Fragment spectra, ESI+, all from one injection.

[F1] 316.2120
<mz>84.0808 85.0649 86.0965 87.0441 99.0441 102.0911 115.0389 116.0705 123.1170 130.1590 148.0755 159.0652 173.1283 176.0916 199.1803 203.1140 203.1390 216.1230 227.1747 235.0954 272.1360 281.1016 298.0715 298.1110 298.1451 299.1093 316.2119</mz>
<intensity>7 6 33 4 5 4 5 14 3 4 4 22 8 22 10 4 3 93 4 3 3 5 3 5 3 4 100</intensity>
<assignment>"C5H10N+" "C5H9O+" "C5H12N+" "" "C5H7O2+" "C5H12NO+" "C5H7O3+" "C5H10NO2+" "" "C8H20N+" "C9H10NO+" "C7H11O4+" "" "C7H14NO4+" "" "" "" "C10H18NO4+" "" "" "" "" "" "" "" "" "precursor"</assignment>
Annotation: Tentatively COC(=O)CCC(=O)OCCN1C(C)(C)CC(O)CC1(C)C (C16H29NO5, [M+H]+). Observed at 3.2 min.
Possible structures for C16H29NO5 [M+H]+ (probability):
  COC(=O)CCC(=O)OCCN1C(C)(C)CC(O)CC1(C)C: 55%
  C=C(CC(=O)OC)OOCCN1C(C)(C)CC(O)CC1(C)C: 4%
  not listed: 41%

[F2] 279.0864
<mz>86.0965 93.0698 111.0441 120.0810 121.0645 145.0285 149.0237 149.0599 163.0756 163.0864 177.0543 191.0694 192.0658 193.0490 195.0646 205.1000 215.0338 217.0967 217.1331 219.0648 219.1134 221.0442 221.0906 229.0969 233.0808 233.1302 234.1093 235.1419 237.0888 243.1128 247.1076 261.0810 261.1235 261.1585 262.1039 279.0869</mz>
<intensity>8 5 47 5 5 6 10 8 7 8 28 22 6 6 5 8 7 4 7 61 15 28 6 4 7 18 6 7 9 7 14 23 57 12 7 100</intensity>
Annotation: Losses from the precursor: CH2O2 to 233.0808, C2H4O2 to 219.0648. Low-mass fragments fit 121.0645 C8H9O+, 120.0810 C8H10N+, 111.0441 C6H7O2+, 93.0698 C7H9+, 86.0965 C5H12N+. Observed at 3.2 min.

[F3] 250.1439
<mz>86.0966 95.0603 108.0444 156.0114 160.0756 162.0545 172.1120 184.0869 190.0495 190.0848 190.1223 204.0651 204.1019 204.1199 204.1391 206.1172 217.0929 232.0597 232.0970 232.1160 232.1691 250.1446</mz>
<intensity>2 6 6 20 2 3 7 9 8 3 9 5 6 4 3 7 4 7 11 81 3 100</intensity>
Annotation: The ion is C14H20NO3+. Another ion of the same compound would help confirm this. Observed at 3.2 min.

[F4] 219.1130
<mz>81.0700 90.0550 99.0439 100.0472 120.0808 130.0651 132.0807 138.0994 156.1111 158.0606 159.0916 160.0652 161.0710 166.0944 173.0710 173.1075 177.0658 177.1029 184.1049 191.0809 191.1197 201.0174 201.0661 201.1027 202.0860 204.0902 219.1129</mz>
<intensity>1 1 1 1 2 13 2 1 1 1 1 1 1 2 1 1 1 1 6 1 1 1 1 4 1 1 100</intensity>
<assignment>"C6H9+" "C3H8NO2+" "C5H7O2+" "" "C8H10N+" "C9H8N+" "C9H10N+" "" "" "" "C10H11N2+" "" "C9H9N2O+" "" "C10H9N2O+" "C11H13N2+" "C9H9N2O2+" "C10H13N2O+" "" "" "" "" "" "C12H13N2O+" "C12H12NO2+" "" "precursor"</assignment>
Annotation: Ion C12H15N2O2+, likely [M+H]+ of C12H14N2O2; structure open. Observed at 3.2 min.

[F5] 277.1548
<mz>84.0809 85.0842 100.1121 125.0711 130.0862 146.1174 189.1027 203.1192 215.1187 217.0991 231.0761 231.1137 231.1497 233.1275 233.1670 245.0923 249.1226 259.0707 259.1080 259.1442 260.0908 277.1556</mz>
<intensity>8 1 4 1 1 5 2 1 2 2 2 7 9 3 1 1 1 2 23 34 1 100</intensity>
<assignment>"C5H10N+" "" "C6H14N+" "" "" "C7H16NO2+" "C11H13N2O+" "" "C13H15N2O+" "" "" "C13H15N2O2+" "C14H19N2O+" "C13H17N2O2+" "" "" "" "" "" "C15H19N2O2+" "" "precursor"</assignment>
Annotation: The ion is C15H21N2O3+. A better scan would help confirm this. Observed at 3.3 min.

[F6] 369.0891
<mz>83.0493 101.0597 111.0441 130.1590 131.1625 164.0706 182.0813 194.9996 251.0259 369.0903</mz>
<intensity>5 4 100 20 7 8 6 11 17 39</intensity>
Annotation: Low-mass fragments fit 130.1590 C8H20N+, 111.0441 C6H7O2+, 83.0493 C5H7O+. Observed at 3.3 min.

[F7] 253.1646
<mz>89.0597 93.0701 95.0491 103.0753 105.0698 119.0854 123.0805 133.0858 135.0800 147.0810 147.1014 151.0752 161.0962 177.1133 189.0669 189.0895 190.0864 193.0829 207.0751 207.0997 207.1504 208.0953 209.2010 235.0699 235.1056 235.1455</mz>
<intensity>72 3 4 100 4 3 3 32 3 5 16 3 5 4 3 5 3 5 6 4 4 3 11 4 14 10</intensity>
<assignment>"C4H9O2+" "" "C6H7O+" "C5H11O2+" "" "" "" "C6H13O3+" "" "" "C7H15O3+" "" "" "" "" "" "" "" "" "" "" "" "" "" "" ""</assignment>
Annotation: [M+H]+ of C11H24O6; a weak lead is 2,5,8,11,14-Pentaoxahexadecan-16-ol, COCCOCCOCCOCCOCCO or something close to it. Likely class: Organooxygen compounds. Observed at 3.3 min.
Possible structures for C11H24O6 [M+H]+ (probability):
  2,5,8,11,14-Pentaoxahexadecan-16-ol, COCCOCCOCCOCCOCCO: 21%
  not listed: 79%

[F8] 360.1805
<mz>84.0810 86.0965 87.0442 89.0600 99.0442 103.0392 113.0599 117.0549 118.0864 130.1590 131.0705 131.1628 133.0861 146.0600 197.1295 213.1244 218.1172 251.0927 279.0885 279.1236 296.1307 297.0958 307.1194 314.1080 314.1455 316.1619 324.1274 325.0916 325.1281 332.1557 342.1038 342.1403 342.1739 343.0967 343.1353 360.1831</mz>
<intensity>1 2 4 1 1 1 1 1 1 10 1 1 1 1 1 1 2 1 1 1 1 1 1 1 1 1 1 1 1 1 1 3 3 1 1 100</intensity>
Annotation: Low-mass fragments fit 133.0861 C6H13O3+, 131.0705 C6H11O3+, 130.1590 C8H20N+, 118.0864 C5H12NO2+, 117.0549 C5H9O3+, 113.0599 C6H9O2+, 103.0392 C4H7O3+, 99.0442 C5H7O2+, 89.0600 C4H9O2+, 87.0442 C4H7O2+, 86.0965 C5H12N+, 84.0810 C5H10N+. Ranked ion formulas (unconfirmed): C20H26NO5+ (score 0.43, explains 55%). Observed at 3.3 min.

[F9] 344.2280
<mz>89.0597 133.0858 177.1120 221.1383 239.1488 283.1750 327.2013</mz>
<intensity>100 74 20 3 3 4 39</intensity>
<assignment>"C4H9O2+ from *CCOCCO" "C6H13O3+ from *CCOCCOCCO" "C8H17O4+ from *CCOCCOCCOCCO" "" "" "" "C14H31O8+"</assignment>
Annotation: [M+NH4]+ of C14H30O8, probably heptaethylene glycol, OCCOCCOCCOCCOCCOCCOCCO. Likely class: Organooxygen compounds. Observed at 3.3 min.
Possible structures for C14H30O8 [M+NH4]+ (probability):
  heptaethylene glycol, OCCOCCOCCOCCOCCOCCOCCO: 80%
  not listed: 20%

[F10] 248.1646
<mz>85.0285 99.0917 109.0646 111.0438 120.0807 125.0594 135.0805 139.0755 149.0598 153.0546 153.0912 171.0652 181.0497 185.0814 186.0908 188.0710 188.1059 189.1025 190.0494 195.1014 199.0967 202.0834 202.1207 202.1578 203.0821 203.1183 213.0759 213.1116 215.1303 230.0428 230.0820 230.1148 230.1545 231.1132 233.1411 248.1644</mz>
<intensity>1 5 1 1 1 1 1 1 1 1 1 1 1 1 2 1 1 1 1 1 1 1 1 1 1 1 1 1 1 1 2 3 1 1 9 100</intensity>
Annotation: The ion is C15H22NO2+. Observed at 3.4 min.

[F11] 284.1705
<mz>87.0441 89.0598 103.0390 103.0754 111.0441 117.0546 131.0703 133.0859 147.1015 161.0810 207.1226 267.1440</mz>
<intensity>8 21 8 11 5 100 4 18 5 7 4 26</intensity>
<assignment>"C4H7O2+" "C4H9O2+" "C4H7O3+" "C5H11O2+" "C6H7O2+" "C5H9O3+" "C6H11O3+" "C6H13O3+" "C7H15O3+" "" "" "C11H23O7+"</assignment>
Annotation: Tentatively COC(=O)COCCOCCOCCOCCO (C11H22O7, [M+NH4]+). Likely class: Carboxylic acids and derivatives. Observed at 3.4 min.
Possible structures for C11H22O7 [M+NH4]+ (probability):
  COC(=O)COCCOCCOCCOCCO: 68%
  not listed: 32%

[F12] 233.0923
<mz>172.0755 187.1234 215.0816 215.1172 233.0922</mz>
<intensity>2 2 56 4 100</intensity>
<assignment>"C11H10NO+" "" "C12H11N2O2+" "" "precursor"</assignment>
Annotation: Ion C12H13N2O3+, likely [M+H]+ of C12H12N2O3; structure open. Observed at 3.4 min.
Possible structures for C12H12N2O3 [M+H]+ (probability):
  nalidixic acid, CCn1cc(C(=O)O)c(=O)c2ccc(C)nc21: 25%
  COc1ccc2nc3n(c(=O)c2c1)CCC3O: 7%
  not listed: 68%

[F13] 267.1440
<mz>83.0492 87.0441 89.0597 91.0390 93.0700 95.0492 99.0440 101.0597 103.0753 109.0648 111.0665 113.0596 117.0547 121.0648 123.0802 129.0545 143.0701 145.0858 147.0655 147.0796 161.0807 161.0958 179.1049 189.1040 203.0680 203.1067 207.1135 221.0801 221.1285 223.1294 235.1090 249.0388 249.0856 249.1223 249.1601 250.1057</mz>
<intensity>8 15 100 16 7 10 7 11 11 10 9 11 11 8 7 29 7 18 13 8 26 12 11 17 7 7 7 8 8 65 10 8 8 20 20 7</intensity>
<assignment>"C5H7O+" "C4H7O2+" "C4H9O2+" "C3H7O3+" "C7H9+" "C6H7O+" "C5H7O2+" "C5H9O2+" "C5H11O2+" "C7H9O+" "" "C6H9O2+" "C5H9O3+" "C8H9O+" "C8H11O+" "C6H9O3+" "C7H11O3+" "C7H13O3+" "C6H11O4+" "C10H11O+" "C7H13O4+" "" "" "" "" "" "" "" "" "" "" "" "" "" "" ""</assignment>
Annotation: Ion C11H23O7+, likely [M+H]+ of C11H22O7; structure open. A better scan would help confirm this. Observed at 3.4 min.

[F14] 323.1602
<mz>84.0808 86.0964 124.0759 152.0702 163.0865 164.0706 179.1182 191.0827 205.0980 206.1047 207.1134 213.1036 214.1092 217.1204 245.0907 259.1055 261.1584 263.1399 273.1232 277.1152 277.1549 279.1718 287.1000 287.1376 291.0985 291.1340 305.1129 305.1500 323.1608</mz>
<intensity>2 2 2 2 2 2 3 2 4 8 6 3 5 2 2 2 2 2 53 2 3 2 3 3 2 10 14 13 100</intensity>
<assignment>"" "C5H12N+" "" "" "" "C9H10NO2+" "C10H15N2O+" "" "C11H13N2O2+" "C11H14N2O2+•" "C11H15N2O2+" "" "" "" "" "" "" "" "C15H17N2O3+" "" "C15H21N2O3+" "" "" "" "" "C15H19N2O4+" "" "C16H21N2O4+" "precursor"</assignment>
Annotation: Ion C16H23N2O5+, likely [M+H]+ of C16H22N2O5; structure open. Observed at 3.4 min.
Possible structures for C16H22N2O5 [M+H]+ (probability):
  Terezine C, COC1=NC(OC)(C(C)C)C(=O)NC1(O)C(O)c1ccccc1: 18%
  not listed: 82%

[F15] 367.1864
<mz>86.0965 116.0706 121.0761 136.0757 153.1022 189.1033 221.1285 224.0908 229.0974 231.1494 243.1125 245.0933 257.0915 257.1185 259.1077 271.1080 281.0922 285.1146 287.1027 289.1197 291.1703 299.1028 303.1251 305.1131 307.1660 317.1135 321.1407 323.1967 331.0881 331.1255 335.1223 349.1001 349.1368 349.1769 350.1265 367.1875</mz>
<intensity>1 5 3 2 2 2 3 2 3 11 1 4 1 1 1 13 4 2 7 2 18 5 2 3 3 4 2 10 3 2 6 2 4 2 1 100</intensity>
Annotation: Losses from the precursor: CO2 to 323.1967, C2H4O2 to 307.1660, C6H10O4 to 221.1285. Ranked ion formulas (unconfirmed): C18H27N2O6+ (score 0.79, explains 65%). Top candidate: [M+H]+ of C18H26N2O6. If C18H27N2O6+: fragment formulas: 349.1769 C18H25N2O5+, 323.1967 C17H27N2O4+, 307.1660 C16H23N2O4+, 305.1131 C15H17N2O5+, 291.1703 C16H23N2O3+, 287.1027 C15H15N2O4+, 271.1080 C15H15N2O3+, 231.1494 C14H19N2O+, 224.0908 C11H14NO4+, 221.1285 C12H17N2O2+, 153.1022 C8H13N2O+, 136.0757 C8H10NO+, 121.0761 C7H9N2+, 116.0706 C5H10NO2+, 86.0965 C5H12N+. Observed at 3.4 min.

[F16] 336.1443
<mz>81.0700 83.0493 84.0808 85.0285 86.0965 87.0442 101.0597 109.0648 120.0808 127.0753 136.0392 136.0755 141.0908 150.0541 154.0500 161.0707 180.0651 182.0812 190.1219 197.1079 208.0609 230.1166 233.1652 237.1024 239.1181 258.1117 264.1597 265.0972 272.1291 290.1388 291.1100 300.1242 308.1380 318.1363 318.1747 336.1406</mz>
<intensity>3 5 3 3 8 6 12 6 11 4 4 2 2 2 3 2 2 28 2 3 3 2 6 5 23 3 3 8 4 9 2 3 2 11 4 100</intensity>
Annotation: Losses from the precursor: 2 H2O to 300.1242, CH2O2 to 290.1388, CH2O2 + H2O to 272.1291. Low-mass fragments fit 154.0500 C7H8NO3+, 141.0908 C8H13O2+, 136.0755 C8H10NO+, 127.0753 C7H11O2+, 120.0808 C8H10N+, 109.0648 C7H9O+, 101.0597 C5H9O2+, 87.0442 C4H7O2+, 86.0965 C5H12N+, 85.0285 C4H5O2+, 84.0808 C5H10N+, 83.0493 C5H7O+, 81.0700 C6H9+. Observed at 3.5 min.

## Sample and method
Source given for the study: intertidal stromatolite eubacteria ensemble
Mass spectrometer: Q Exactive
Preparation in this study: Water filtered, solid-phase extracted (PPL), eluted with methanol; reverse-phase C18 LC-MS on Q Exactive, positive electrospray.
Setting: stromatolite barrage pool
Site: S10
Method: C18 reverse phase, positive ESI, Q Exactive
Material: pool water (dissolved organic matter)
Study: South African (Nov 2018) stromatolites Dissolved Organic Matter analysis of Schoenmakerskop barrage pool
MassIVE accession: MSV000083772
